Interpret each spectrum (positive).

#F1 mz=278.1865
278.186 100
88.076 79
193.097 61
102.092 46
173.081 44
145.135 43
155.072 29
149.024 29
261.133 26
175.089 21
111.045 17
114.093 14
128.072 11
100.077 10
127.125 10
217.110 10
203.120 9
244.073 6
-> Small ions: 145.135 C7H17N2O+, 128.072 C6H10NO2+, 114.093 C6H12NO+, 100.077 C5H10NO+, 88.076 C4H10NO+. Tentative formulas, best first: C15H24N3O2+, score 0.26. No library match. RT 109 s.

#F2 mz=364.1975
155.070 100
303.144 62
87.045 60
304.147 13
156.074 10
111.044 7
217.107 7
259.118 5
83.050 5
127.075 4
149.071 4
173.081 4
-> C16H30NO8+; most likely C16H26O8 as [M+NH4]+. No structure assigned. A better scan would help confirm this. Confidence 0.81. RT 266 s.
Ranked candidates for C16H26O8 [M+NH4]+: COC(=O)CCCCC(=O)OCCOC(=O)CCCCC(=O)OC (in silico) 0.10 | COC(=O)CCCCC(=O)COCOC(=O)CCCCC(=O)OC 0.04 | not listed 0.86

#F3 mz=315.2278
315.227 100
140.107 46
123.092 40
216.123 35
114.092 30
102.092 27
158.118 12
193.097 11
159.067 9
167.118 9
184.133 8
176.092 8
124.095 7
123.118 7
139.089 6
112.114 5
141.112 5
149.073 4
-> Tentative composition C16H31N2O4+. The call may need more than this one scan. Confidence 0.57. RT 95 s.

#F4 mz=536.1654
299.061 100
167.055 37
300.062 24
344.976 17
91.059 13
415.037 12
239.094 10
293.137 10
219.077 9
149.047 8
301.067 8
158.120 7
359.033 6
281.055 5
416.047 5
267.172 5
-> Reads as siloxane background ion. Confidence 0.95. RT 105 s.

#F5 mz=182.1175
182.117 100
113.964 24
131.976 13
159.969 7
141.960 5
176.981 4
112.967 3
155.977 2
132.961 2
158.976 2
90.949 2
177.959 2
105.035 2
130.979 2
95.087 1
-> Tentative composition C10H16NO2+. The call may need more than this one scan. RT 94 s.

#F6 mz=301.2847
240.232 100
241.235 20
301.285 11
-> Likely lauramidopropyl dimethylamine oxide, CCCCCCCCCCCC(=O)NCCC[N+](C)(C)[O-] or a close isomer (C17H36N2O2, [M+H]+). Confidence 0.76. RT 284 s.
Ranked candidates for C17H36N2O2 [M+H]+: lauramidopropyl dimethylamine oxide, CCCCCCCCCCCC(=O)NCCC[N+](C)(C)[O-] 0.76 | not listed 0.24

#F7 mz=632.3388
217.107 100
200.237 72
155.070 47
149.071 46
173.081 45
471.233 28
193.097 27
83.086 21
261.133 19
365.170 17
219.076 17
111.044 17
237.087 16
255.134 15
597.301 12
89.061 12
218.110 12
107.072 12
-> Neutral losses: H2O + NH3 to 597.301. Small ions: 89.061 C4H9O2+, 83.086 C6H11+. Formula: undetermined. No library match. RT 253 s.

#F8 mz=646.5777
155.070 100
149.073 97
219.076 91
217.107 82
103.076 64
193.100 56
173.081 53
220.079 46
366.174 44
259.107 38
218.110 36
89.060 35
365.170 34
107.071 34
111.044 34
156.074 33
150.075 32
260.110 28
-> Small ions: 107.071 C4H11O3+, 89.060 C4H9O2+. Often a marker: 89.060 (polyethylene glycol unit); isomers are possible. Formula: undetermined. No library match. RT 238 s.

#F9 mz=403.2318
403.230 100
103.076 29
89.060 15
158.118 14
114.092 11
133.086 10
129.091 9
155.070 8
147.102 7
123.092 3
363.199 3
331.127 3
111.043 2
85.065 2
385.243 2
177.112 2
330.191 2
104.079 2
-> C18H36NaO8+; most likely C18H36O8 as [M+Na]+. No structure assigned. Confidence 0.86. RT 225 s.

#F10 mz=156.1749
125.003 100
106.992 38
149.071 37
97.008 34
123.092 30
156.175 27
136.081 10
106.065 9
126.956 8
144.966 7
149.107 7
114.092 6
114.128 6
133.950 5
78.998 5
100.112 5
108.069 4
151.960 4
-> The ion is C10H22N+. Much of the strong signal is not assigned to this ion. RT 87 s.

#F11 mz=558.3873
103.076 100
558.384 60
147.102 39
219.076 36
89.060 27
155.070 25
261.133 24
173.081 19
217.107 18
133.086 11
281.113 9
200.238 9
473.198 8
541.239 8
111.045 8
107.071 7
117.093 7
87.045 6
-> Tentative composition C26H56NO11+. Confidence 0.86. RT 233 s.

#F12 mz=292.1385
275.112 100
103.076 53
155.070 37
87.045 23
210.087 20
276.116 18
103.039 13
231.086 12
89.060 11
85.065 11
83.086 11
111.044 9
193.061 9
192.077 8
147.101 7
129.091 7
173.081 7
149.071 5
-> Neutral losses: NH3 to 275.112, C8H13NO5 to 89.060. Small ions: 103.039 C4H7O3+, 89.060 C4H9O2+, 87.045 C4H7O2+, 83.086 C6H11+. Formula: undetermined. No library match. RT 179 s.

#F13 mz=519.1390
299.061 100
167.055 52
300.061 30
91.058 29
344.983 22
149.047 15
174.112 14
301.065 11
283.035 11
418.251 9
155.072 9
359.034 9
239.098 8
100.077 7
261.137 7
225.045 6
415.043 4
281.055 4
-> Reads as siloxane background ion. Confidence 0.95. RT 89 s.

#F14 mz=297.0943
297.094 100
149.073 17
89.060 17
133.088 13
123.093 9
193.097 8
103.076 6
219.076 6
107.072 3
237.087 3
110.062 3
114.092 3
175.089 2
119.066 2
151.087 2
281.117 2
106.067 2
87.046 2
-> Small ions: 123.093 C7H11N2+, 110.062 C6H8NO+, 106.067 C7H8N+, 89.060 C4H9O2+, 87.046 C4H7O2+. Often a marker: 89.060 (polyethylene glycol unit); isomers are possible. Formula: undetermined. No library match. RT 178 s.

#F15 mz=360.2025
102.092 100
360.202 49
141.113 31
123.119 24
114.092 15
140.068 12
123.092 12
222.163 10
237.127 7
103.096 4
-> C17H30NO7+; most likely C17H29NO7 as [M+H]+. No structure assigned. A better scan would help confirm this. Confidence 0.86. RT 92 s.
Ranked candidates for C17H29NO7 [M+H]+: CC1(C)CC(OC(=O)CC(CC(=O)O)C(=O)O)CC(C)(C)N1CCO (in silico) 0.11 | not listed 0.89

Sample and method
Organism or sample type: Homo sapiens
Acquired on: Q Exactive
Preparation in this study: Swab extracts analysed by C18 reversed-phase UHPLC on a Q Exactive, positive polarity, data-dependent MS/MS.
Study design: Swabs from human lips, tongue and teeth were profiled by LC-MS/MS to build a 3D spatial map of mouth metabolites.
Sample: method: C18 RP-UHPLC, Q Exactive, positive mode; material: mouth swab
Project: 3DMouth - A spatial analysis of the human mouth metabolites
